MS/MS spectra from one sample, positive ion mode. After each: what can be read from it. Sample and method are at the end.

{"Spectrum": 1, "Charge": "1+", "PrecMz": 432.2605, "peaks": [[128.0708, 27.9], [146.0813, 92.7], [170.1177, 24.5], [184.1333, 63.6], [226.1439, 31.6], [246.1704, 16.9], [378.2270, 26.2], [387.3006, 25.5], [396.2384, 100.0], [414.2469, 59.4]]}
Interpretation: Tentative formulas, best first: C21H38NO8+, score 0.80. If C21H38NO8+: fragment formulas: 396.2384 C21H34NO6+, 378.2270 C21H32NO5+, 246.1704 C12H24NO4+, 226.1439 C12H20NO3+, 184.1333 C10H18NO2+, 170.1177 C9H16NO2+, 146.0813 C6H12NO3+, 128.0708 C6H10NO2+. tR 5.4 min.

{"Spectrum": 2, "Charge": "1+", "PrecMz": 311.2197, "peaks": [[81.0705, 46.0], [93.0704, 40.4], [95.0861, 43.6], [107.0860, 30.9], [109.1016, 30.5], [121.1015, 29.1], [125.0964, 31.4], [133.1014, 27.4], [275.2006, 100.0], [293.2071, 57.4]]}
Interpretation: Tentative composition C16H32NaO4+. This spectrum alone may not be enough to confirm it. tR 5.4 min.
Fragment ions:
  133.1014 = C10H13+ (C6H19NaO4 lost)
  125.0964 = C8H13O+ (C8H19NaO3 lost)
  121.1015 = C9H13+ (C7H19NaO4 lost)
  109.1016 = C8H13+
  107.0860 = C8H11+
  95.0861 = C7H11+
  93.0704 = C7H9+
  81.0705 = C6H9+

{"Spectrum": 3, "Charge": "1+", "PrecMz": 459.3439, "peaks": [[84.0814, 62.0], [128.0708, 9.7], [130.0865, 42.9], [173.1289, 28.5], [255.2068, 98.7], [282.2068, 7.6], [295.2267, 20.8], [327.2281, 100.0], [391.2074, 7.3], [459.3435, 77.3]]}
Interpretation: Ion C24H47N2O6+, likely [M+H]+ of C24H46N2O6; structure open. tR 5.4 min.
Fragment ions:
  459.3435 = precursor
  327.2281 = C17H31N2O4+ (C7H16O2 lost)
  295.2267 = C18H31O3+ (C6H16N2O3 lost)
  282.2068 = C16H28NO3+ (C8H19NO3 lost)
  255.2068 = C14H27N2O2+
  173.1289 = C8H17N2O2+
  130.0865 = C6H12NO2+
  128.0708 = C6H10NO2+
  84.0814 = C5H10N+

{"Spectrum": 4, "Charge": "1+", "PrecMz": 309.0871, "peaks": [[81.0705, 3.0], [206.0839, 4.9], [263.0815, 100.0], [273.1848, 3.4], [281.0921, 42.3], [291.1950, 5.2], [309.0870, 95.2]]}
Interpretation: [M+H]+ of C17H12N2O4, probably Flazin, O=C(O)c1cc2c([nH]c3ccccc32)c(-c2ccc(CO)o2)n1. tR 5.4 min.
Fragment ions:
  309.0870 = precursor
  281.0921 = C16H13N2O3+ (CO lost)
  263.0815 = C16H11N2O2+ (CH2O2 lost)
Possible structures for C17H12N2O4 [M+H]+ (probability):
  Flazin, O=C(O)c1cc2c([nH]c3ccccc32)c(-c2ccc(CO)o2)n1: 75%
  not listed: 25%

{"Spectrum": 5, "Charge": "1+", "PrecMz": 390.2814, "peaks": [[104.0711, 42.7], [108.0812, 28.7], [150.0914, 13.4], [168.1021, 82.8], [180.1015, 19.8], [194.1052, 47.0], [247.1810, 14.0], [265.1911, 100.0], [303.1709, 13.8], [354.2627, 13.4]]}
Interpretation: Low-mass fragments fit 108.0812 C7H10N+, 104.0711 C4H10NO2+. tR 5.4 min.

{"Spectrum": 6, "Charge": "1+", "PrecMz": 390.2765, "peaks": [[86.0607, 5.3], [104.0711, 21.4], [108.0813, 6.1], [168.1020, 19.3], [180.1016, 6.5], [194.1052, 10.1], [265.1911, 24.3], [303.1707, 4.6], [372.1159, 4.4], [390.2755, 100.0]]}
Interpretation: Low-mass fragments fit 108.0813 C7H10N+, 104.0711 C4H10NO2+, 86.0607 C4H8NO+. tR 5.4 min.

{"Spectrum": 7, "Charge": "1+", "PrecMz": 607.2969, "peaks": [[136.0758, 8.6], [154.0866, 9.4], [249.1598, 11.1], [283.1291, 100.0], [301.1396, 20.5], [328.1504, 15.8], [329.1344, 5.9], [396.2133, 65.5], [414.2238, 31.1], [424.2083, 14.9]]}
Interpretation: Tentative formulas, best first: C29H43N4O10+, score 0.14. Low-mass fragments fit 154.0866 C8H12NO2+, 136.0758 C8H10NO+. tR 5.5 min.

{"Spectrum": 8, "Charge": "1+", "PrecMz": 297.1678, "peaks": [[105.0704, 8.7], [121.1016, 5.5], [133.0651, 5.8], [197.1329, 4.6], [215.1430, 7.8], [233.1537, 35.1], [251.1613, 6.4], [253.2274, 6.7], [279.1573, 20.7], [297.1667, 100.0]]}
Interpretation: Losses from the precursor: H2O to 279.1573. Low-mass fragments fit 121.1016 C9H13+, 105.0704 C8H9+. tR 5.5 min.

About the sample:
Organism or sample type: Mus musculus
Instrument: Q Exactive
Preparation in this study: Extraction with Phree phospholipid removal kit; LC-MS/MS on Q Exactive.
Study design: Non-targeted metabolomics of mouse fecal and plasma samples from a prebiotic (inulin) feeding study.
Material: feces
Extract: Phree phospholipid removal kit
Treatment: inulin prebiotic
Data set: Plasma and Fecal Samples
MassIVE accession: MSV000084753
